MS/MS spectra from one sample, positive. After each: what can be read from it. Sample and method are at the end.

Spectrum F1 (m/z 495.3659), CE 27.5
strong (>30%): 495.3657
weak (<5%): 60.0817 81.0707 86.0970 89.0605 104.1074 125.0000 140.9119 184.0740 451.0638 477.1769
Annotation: Low-mass fragments fit 104.1074 C5H14NO+, 86.0970 C5H12N+.

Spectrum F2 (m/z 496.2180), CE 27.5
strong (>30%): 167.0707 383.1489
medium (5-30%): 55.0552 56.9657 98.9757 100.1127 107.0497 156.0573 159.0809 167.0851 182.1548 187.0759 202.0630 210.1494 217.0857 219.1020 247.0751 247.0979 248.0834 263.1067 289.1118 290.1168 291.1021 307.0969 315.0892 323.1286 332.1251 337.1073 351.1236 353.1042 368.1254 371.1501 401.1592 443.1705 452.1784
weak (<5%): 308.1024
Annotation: [M+NH4]+ of C24H30O10; a weak lead is COc1cc(C(O)C2COC(c3cc(OC)c(O)c(OC)c3)C2COC(C)=O)cc(OC)c1O or something close to it. Confidence 0.51.
Possible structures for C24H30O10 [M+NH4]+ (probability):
  COc1cc(C(O)C2COC(c3cc(OC)c(O)c(OC)c3)C2COC(C)=O)cc(OC)c1O: 0.21
  COc1cc(C2OC(c3cc(OC)c(O)c(OC)c3)C(COC(C)=O)C2CO)cc(OC)c1O (in silico): 0.04
  not listed: 0.75
Fragment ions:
  m/z 55.0552 C4H7+
  m/z 107.0497 C7H7O+
  m/z 159.0809 C11H11O+
  m/z 167.0707 C9H11O3+
  m/z 167.0851 C13H11+
  m/z 182.1548 C11H20NO+
  m/z 187.0759 C12H11O2+
  m/z 210.1494 C12H20NO2+
  m/z 217.0857 C13H13O3+
  m/z 219.1020 C13H15O3+
  m/z 247.0751 C17H11O2+
  m/z 263.1067 C18H15O2+
  m/z 351.1236 C21H19O5+
  m/z 371.1501 C21H23O6+
  m/z 383.1489 C22H23O6+
  m/z 401.1592 C22H25O7+ loss of C2H9NO3
  m/z 443.1705 C24H27O8+ loss of 2 H2O + NH3

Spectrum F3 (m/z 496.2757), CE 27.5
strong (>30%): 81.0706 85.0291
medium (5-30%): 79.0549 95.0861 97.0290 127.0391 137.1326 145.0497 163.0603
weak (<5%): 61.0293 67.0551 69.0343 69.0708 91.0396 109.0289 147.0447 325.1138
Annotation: [M+NH4]+ of C22H38O11; a weak lead is Jasminoside N, CC(C)=CCCC(C)=CCOC1OC(COC2OC(CO)C(O)C(O)C2O)C(O)C(O)C1O or something close to it. Confidence 0.51.
Possible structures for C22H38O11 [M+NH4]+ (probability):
  Jasminoside N, CC(C)=CCCC(C)=CCOC1OC(COC2OC(CO)C(O)C(O)C2O)C(O)C(O)C1O: 0.12
  C=CC(C)(CCC=C(C)C)OC1OC(CO)C(OC2OC(CO)C(O)C(O)C2O)C(O)C1O: 0.09
  CC(C)=CCCC(C)=CCOC1OC(CO)C(OC2OC(CO)C(O)C(O)C2O)C(O)C1O: 0.06
  C=CC(C)(CCC=C(C)C)OC1OC(COC2OC(CO)C(O)C(O)C2O)C(O)C(O)C1O (in silico): 0.03
  not listed: 0.70
Fragment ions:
  m/z 69.0343 C4H5O+
  m/z 79.0549 C6H7+
  m/z 81.0706 C6H9+
  m/z 85.0291 C4H5O2+
  m/z 95.0861 C7H11+
  m/z 97.0290 C5H5O2+
  m/z 127.0391 C6H7O3+
  m/z 137.1326 C10H17+
  m/z 145.0497 C6H9O4+
  m/z 163.0603 C6H11O5+

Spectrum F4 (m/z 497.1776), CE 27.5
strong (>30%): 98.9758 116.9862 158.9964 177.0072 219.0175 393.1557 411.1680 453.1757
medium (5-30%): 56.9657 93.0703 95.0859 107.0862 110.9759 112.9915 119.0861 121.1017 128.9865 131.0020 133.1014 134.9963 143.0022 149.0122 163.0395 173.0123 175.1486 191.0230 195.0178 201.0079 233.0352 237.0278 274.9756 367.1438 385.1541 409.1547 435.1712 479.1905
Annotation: Low-mass fragments fit 133.1014 C10H13+, 121.1017 C9H13+, 119.0861 C9H11+, 107.0862 C8H11+, 95.0859 C7H11+, 93.0703 C7H9+.

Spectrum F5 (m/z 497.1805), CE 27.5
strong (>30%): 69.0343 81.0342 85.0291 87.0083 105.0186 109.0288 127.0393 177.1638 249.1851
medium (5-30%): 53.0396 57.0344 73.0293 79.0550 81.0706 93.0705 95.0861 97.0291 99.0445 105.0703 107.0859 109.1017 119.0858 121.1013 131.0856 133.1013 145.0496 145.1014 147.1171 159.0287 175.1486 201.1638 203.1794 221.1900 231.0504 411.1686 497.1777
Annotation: Low-mass fragments fit 147.1171 C11H15+, 145.1014 C11H13+, 145.0496 C6H9O4+, 133.1013 C10H13+, 131.0856 C10H11+, 127.0393 C6H7O3+, 121.1013 C9H13+, 119.0858 C9H11+, 109.1017 C8H13+, 109.0288 C6H5O2+, 107.0859 C8H11+, 105.0703 C8H9+, 105.0186 C3H5O4+, 99.0445 C5H7O2+, 97.0291 C5H5O2+, 95.0861 C7H11+, 93.0705 C7H9+.

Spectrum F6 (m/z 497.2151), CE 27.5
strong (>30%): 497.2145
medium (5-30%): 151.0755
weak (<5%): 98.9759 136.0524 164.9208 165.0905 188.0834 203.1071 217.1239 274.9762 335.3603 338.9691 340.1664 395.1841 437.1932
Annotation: [M+Na]+ of C26H34O8; best candidate, uncertain: COc1ccc(CC(COC(C)=O)C(COC(C)=O)Cc2ccc(OC)c(OC)c2)cc1OC. Confidence 0.56.
Possible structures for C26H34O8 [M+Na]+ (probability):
  COc1ccc(CC(COC(C)=O)C(COC(C)=O)Cc2ccc(OC)c(OC)c2)cc1OC: 0.56
  not listed: 0.44
Fragment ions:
  m/z 151.0755 C9H11O2+
  m/z 165.0905 C10H13O2+
  m/z 203.1071 C13H15O2+
  m/z 395.1841 C22H28NaO5+
  m/z 437.1932 C24H30NaO6+ loss of C2H4O2
  m/z 497.2145 C26H34NaO8+ precursor

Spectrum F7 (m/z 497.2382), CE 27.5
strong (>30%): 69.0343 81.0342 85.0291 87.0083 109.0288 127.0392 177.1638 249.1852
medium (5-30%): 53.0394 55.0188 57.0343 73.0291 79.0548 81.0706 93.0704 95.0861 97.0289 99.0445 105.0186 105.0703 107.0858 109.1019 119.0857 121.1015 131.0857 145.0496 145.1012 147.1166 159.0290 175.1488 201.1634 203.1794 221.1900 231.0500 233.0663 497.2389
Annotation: Low-mass fragments fit 159.0290 C6H7O5+, 147.1166 C11H15+, 145.1012 C11H13+, 145.0496 C6H9O4+, 131.0857 C10H11+, 127.0392 C6H7O3+, 121.1015 C9H13+, 119.0857 C9H11+, 109.1019 C8H13+, 109.0288 C6H5O2+, 107.0858 C8H11+, 105.0703 C8H9+, 105.0186 C3H5O4+, 99.0445 C5H7O2+, 97.0289 C5H5O2+, 95.0861 C7H11+, 93.0704 C7H9+, 87.0083 C3H3O3+, 85.0291 C4H5O2+, 79.0548 C6H7+.

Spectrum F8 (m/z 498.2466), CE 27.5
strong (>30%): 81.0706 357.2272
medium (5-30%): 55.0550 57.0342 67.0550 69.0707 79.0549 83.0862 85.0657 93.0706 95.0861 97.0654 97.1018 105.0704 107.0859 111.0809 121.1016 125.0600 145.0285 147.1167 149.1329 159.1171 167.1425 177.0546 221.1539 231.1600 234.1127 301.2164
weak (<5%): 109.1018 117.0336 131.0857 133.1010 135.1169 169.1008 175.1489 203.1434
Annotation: Neutral losses: C2H8NO4P to 357.2272. Low-mass fragments fit 159.1171 C12H15+, 149.1329 C11H17+, 147.1167 C11H15+, 125.0600 C7H9O2+, 121.1016 C9H13+, 111.0809 C7H11O+, 107.0859 C8H11+, 105.0704 C8H9+, 97.1018 C7H13+, 97.0654 C6H9O+, 95.0861 C7H11+.

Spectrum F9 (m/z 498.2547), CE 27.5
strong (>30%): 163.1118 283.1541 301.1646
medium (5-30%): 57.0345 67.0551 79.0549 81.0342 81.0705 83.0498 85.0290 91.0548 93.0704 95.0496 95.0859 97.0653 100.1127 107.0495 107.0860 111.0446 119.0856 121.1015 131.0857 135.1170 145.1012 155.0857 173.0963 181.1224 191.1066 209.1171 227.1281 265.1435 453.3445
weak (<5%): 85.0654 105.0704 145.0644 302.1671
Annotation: C21H40NO12+; most likely C21H36O12 as [M+NH4]+. No structure assigned. Confidence 0.97.
Fragment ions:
  m/z 57.0345 C3H5O+
  m/z 67.0551 C5H7+
  m/z 79.0549 C6H7+
  m/z 81.0342 C5H5O+
  m/z 81.0705 C6H9+
  m/z 83.0498 C5H7O+
  m/z 85.0290 C4H5O2+
  m/z 85.0654 C5H9O+
  m/z 91.0548 C7H7+
  m/z 93.0704 C7H9+
  m/z 95.0496 C6H7O+
  m/z 95.0859 C7H11+
  m/z 97.0653 C6H9O+
  m/z 105.0704 C8H9+
  m/z 107.0495 C7H7O+
  m/z 107.0860 C8H11+
  m/z 111.0446 C6H7O2+
  m/z 119.0856 C9H11+
  m/z 121.1015 C9H13+
  m/z 131.0857 C10H11+
  m/z 135.1170 C10H15+
  m/z 145.0644 C10H9O+
  m/z 145.1012 C11H13+
  m/z 155.0857 C12H11+
  m/z 163.1118 C11H15O+
  m/z 173.0963 C12H13O+
  m/z 181.1224 C11H17O2+
  m/z 191.1066 C12H15O2+
  m/z 209.1171 C12H17O3+
  m/z 227.1281 C12H19O4+
  m/z 265.1435 C15H21O4+
  m/z 301.1646 C15H25O6+

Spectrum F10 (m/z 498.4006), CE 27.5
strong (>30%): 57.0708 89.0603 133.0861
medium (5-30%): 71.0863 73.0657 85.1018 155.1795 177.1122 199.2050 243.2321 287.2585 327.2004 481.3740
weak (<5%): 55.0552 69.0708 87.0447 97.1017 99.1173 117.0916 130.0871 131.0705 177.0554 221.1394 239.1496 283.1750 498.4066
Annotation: [M+NH4]+ of C25H52O8; a weak lead is CCCCCCCCCCCOCCOCCOCCOCCOCCOCCOCCO or something close to it. Confidence 0.53.
Possible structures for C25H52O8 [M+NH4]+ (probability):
  CCCCCCCCCCCOCCOCCOCCOCCOCCOCCOCCO: 0.53
  not listed: 0.47
Fragment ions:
  m/z 57.0708 C4H9+
  m/z 71.0863 C5H11+
  m/z 73.0657 C4H9O+
  m/z 85.1018 C6H13+
  m/z 89.0603 C4H9O2+
  m/z 97.1017 C7H13+
  m/z 133.0861 C6H13O3+
  m/z 155.1795 C11H23+
  m/z 177.1122 C8H17O4+
  m/z 199.2050 C13H27O+
  m/z 221.1394 C10H21O5+
  m/z 243.2321 C15H31O2+
  m/z 481.3740 C25H53O8+ loss of NH3
  m/z 498.4066 C25H56NO8+ precursor

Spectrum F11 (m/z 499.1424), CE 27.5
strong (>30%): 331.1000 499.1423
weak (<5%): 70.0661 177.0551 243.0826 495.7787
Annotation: C20H28NaO13+; most likely C20H28O13 as [M+Na]+. No structure assigned. Confidence 0.71.
Possible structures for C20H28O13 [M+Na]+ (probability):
  COc1cc(C(=O)O)ccc1OC1OC(C)C(O)C(OC2OC(CO)C(O)C(O)C2O)C1O: 0.28
  CC(=O)c1c(O)cc(OC2OC(CO)C(O)C(O)C2OC2OC(C)C(O)C(O)C2O)cc1O: 0.12
  COc1cc(C(=O)O)ccc1OC1OC(CO)C(O)C(O)C1OC1OC(C)C(O)C(O)C1O: 0.05
  not listed: 0.55
Fragment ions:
  m/z 331.1000 C12H20NaO9+
  m/z 499.1423 C20H28NaO13+ precursor

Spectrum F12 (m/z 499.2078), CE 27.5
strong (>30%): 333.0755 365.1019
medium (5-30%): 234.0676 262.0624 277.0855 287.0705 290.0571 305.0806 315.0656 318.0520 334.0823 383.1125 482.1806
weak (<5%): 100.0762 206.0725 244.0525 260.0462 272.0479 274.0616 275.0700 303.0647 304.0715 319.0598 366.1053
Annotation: Ion formula probably C26H31N2O8+. Confidence 0.62.
Fragment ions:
  m/z 100.0762 C5H10NO+
  m/z 234.0676 C16H10O2+•
  m/z 262.0624 C17H10O3+•
  m/z 277.0855 C18H13O3+
  m/z 290.0571 C18H10O4+•
  m/z 305.0806 C19H13O4+
  m/z 365.1019 C21H17O6+
  m/z 383.1125 C21H19O7+
  m/z 482.1806 C26H28NO8+ loss of NH3

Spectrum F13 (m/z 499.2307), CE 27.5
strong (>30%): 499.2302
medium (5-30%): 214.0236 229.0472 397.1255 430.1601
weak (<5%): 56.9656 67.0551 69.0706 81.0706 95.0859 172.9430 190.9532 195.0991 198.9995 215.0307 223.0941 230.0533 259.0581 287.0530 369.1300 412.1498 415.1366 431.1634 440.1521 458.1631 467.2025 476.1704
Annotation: Ion formula probably C26H36NaO8+. Confidence 0.89.
Fragment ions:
  m/z 195.0991 C9H16NaO3+
  m/z 214.0236 C10H7NaO4+•
  m/z 223.0941 C10H16NaO4+
  m/z 229.0472 C11H10NaO4+
  m/z 287.0530 C13H12NaO6+
  m/z 397.1255 C20H22NaO7+
  m/z 415.1366 C20H24NaO8+ loss of C6H12
  m/z 430.1601 C21H27NaO8+•
  m/z 499.2302 C26H36NaO8+ precursor

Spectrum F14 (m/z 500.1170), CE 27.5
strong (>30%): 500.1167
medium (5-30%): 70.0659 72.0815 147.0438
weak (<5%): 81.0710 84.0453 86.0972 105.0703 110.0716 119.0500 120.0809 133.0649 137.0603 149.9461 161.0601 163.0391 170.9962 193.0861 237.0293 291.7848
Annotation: Low-mass fragments fit 137.0603 C8H9O2+, 120.0809 C8H10N+, 110.0716 C5H8N3+, 105.0703 C8H9+.

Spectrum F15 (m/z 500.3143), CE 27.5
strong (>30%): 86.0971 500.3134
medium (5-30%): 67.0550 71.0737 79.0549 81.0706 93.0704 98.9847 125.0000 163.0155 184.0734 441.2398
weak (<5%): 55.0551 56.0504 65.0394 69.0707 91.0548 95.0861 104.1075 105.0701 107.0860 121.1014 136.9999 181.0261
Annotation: Tentatively the lipid LPC 18:3 (C26H48NO7P, [M+H-H2O]+). Confidence 0.52.
Fragment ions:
  m/z 55.0551 C4H7+
  m/z 56.0504 C3H6N+
  m/z 67.0550 C5H7+
  m/z 79.0549 C6H7+
  m/z 81.0706 C6H9+
  m/z 86.0971 C5H12N+
  m/z 91.0548 C7H7+
  m/z 93.0704 C7H9+
  m/z 95.0861 C7H11+
  m/z 98.9847 H4O4P+
  m/z 107.0860 C8H11+
  m/z 125.0000 C2H6O4P+
  m/z 163.0155 C5H8O4P+
  m/z 184.0734 C5H15NO4P+
  m/z 441.2398 C23H38O6P+ loss of C3H9N
  m/z 500.3134 C26H47NO6P+ precursor

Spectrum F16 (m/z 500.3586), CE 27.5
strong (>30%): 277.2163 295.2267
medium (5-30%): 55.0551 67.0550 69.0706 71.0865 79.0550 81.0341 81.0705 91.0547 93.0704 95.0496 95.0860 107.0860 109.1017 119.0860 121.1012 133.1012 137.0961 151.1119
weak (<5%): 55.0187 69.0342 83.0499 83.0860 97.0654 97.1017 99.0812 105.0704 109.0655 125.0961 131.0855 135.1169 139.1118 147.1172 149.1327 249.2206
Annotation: Tentative formulas, best first: C27H50NO7+ (score 0.75, explains 78%). Under C27H50NO7+: main product ions: 295.2267 C18H31O3+, 277.2163 C18H29O2+, 151.1119 C10H15O+, 137.0961 C9H13O+, 135.1169 C10H15+, 133.1012 C10H13+, 121.1012 C9H13+, 119.0860 C9H11+, 109.1017 C8H13+, 107.0860 C8H11+, 105.0704 C8H9+, 99.0812 C6H11O+, 97.1017 C7H13+, 95.0860 C7H11+, 95.0496 C6H7O+, 93.0704 C7H9+, 91.0547 C7H7+, 83.0860 C6H11+, 81.0705 C6H9+, 81.0341 C5H5O+, 79.0550 C6H7+, 71.0865 C5H11+, 69.0706 C5H9+, 67.0550 C5H7+, 55.0551 C4H7+.

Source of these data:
Organism listed for the study: Sagittaria trifolia
Acquired on: Q Exactive
Dataset: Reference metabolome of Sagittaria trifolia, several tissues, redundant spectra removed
